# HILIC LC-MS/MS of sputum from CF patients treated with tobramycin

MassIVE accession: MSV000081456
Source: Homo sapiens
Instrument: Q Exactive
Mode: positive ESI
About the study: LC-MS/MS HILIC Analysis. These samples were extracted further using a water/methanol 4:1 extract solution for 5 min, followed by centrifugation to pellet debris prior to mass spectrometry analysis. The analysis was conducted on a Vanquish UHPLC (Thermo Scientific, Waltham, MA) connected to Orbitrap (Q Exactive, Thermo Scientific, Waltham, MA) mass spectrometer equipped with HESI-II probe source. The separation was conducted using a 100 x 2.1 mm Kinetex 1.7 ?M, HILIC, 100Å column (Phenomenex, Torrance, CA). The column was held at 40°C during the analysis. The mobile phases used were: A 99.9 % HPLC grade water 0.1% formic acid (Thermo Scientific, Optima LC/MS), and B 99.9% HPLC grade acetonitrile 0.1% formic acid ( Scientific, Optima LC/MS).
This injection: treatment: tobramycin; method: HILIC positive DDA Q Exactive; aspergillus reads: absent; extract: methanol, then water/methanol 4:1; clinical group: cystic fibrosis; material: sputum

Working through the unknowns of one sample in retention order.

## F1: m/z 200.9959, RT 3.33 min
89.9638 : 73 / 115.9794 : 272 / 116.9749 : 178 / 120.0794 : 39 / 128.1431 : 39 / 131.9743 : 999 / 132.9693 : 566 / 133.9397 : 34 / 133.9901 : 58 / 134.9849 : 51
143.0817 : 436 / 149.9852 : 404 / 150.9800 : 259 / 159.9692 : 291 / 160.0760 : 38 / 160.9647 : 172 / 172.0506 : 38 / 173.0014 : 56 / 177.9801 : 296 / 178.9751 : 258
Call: Reads as inorganic or metal-containing ion.

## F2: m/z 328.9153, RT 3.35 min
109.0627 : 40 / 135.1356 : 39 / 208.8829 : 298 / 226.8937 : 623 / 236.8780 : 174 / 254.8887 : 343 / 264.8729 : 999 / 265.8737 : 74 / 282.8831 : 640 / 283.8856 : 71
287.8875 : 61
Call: Reads as inorganic or metal-containing ion.

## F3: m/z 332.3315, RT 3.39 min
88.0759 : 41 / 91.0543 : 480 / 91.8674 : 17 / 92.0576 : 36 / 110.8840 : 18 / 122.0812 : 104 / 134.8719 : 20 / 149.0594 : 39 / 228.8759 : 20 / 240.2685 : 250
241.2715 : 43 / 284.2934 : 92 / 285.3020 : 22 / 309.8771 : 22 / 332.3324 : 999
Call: The ion is C23H42N+. A better scan would help confirm this.
Peak assignments: 332.3324 = precursor; 240.2685 = C16H34N+ loss of C7H8; 91.0543 = C7H7+

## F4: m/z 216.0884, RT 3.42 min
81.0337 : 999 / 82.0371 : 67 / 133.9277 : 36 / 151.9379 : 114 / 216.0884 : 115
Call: [M+H]+ of C10H9N5O; probably kinetin, c1coc(CNc2[nH]cnc3ncnc2-3)c1 or a near isomer. Class: Imidazopyrimidines.
Peak assignments: 216.0884 = precursor; 81.0337 = C5H5O+
Ranked candidates for C10H9N5O [M+H]+: kinetin, c1coc(CNc2[nH]cnc3ncnc2-3)c1, p=0.38; N-(furan-2-ylmethyl)-1H-pyrazolo[5,4-d]pyrimidin-4-amine, c1coc(CN=c2ncnc3[nH][nH]cc2-3)c1, p=0.04; 3-(furan-2-ylmethyl)-7H-purin-6-imine, N=c1ncn(Cc2ccco2)c2nc[nH]c12, p=0.04; none of these, p=0.54

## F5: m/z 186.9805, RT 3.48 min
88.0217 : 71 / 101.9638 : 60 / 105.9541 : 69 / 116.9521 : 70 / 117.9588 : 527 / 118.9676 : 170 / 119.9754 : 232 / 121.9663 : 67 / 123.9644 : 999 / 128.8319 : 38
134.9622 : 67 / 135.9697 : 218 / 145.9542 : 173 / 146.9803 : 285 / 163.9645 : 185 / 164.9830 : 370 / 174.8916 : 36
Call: Reads as inorganic or metal-containing ion.

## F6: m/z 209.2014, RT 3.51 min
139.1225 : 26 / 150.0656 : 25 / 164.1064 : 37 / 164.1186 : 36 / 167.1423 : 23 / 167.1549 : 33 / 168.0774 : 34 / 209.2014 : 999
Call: The ion is C13H25N2+.

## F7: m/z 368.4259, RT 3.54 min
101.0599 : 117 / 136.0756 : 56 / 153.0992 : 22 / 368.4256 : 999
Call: Tentative composition C25H54N+.

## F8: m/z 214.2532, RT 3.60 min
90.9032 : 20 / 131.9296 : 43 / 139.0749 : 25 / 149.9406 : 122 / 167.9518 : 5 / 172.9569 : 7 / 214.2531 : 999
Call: Tentative composition C14H32N+.

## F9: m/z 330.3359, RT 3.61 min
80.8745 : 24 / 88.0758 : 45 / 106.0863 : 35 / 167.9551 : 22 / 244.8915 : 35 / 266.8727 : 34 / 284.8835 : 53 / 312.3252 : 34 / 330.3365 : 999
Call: The ion is C20H44NO2+.

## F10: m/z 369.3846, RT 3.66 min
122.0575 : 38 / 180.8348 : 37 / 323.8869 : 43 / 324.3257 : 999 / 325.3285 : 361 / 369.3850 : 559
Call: Ion C23H49N2O+, likely [M+H]+ of C23H48N2O; structure open.
Peak assignments: 369.3850 = precursor; 324.3257 = C21H42NO+ loss of C2H7N
Ranked candidates for C23H48N2O [M+H]+: Stearamidopropyl dimethylamine, CCCCCCCCCCCCCCCCCC(=O)NCCCN(C)C, p=0.41; N-[3-(dimethylamino)propyl]-16-methylheptadecanamide, CC(C)CCCCCCCCCCCCCCC(=O)NCCCN(C)C, p=0.15; N-[1-(dimethylamino)propan-2-yl]octadecanamide, CCCCCCCCCCCCCCCCCC(=O)NC(C)CN(C)C, p=0.05; none of these, p=0.39

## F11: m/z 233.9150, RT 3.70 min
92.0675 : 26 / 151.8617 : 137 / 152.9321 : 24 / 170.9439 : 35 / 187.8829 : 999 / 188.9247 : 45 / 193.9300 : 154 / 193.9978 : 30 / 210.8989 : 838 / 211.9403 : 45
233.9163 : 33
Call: Reads as inorganic or metal-containing ion.

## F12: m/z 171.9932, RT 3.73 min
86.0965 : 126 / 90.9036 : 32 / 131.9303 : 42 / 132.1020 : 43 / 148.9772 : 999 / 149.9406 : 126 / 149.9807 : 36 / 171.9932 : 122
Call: Reads as inorganic or metal-containing ion.

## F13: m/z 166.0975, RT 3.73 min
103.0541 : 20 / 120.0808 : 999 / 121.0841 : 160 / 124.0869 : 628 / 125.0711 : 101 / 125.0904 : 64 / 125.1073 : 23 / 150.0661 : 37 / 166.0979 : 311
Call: Ion C8H12N3O+, likely [M+H]+ of C8H11N3O; structure open.

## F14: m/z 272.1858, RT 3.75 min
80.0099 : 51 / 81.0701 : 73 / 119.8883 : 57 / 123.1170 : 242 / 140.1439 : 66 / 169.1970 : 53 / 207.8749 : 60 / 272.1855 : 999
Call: Tentative composition C14H26NO4+.
Peak assignments: 272.1855 = precursor; 140.1439 = C9H18N+; 123.1170 = C9H15+; 81.0701 = C6H9+

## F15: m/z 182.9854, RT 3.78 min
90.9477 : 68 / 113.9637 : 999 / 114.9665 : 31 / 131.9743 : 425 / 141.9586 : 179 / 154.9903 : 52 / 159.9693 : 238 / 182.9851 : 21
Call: Reads as inorganic or metal-containing ion.

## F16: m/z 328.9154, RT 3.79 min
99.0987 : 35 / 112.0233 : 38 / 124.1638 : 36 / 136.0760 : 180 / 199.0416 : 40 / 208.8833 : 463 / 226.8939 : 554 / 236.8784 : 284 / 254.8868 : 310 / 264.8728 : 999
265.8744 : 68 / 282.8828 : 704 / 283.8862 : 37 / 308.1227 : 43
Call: Reads as inorganic or metal-containing ion.

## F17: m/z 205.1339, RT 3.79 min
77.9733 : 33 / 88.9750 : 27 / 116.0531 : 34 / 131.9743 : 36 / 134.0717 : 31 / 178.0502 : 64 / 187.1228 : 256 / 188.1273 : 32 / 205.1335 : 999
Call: Ion C12H17N2O+, likely [M+H]+ of C12H16N2O; structure open. A better scan would help confirm this.
Peak assignments: 205.1335 = precursor; 187.1228 = C12H15N2+ loss of H2O; 134.0717 = C9H10O+•

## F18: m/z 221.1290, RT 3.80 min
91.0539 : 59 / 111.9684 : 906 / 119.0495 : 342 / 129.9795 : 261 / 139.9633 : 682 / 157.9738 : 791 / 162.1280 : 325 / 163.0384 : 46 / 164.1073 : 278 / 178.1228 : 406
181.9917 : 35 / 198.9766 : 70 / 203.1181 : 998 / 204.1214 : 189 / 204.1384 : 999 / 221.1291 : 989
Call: Ion C12H17N2O2+, likely [M+H]+ of C12H16N2O2; structure open. Much of the strong signal is not assigned to this ion.

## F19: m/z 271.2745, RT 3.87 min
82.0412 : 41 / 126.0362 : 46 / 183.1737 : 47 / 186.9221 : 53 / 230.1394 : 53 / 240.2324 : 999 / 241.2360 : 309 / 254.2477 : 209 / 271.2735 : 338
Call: Ion C16H35N2O+, likely [M+H]+ of C16H34N2O; structure open.
Peak assignments: 271.2735 = precursor; 254.2477 = C16H32NO+ loss of NH3; 240.2324 = C15H30NO+ loss of CH5N; 183.1737 = C12H23O+ loss of C4H12N2
Ranked candidates for C16H34N2O [M+H]+: N-[3-(methylamino)propyl]dodecanamide, CCCCCCCCCCCC(=O)NCCCNC, p=0.30; N-(3-aminopropyl)-N-methyldodecanamide, CCCCCCCCCCCC(=O)N(C)CCCN, p=0.07; none of these, p=0.63
